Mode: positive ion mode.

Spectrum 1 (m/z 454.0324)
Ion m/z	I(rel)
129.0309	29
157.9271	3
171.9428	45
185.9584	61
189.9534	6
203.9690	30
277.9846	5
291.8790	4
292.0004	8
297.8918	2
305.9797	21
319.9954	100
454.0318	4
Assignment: Reads as inorganic or metal-containing ion. Estimated probability 0.80. tR 4.8 min.

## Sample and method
MS platform: Orbitrap Fusion Lumos
Run type: pooled QC
Method: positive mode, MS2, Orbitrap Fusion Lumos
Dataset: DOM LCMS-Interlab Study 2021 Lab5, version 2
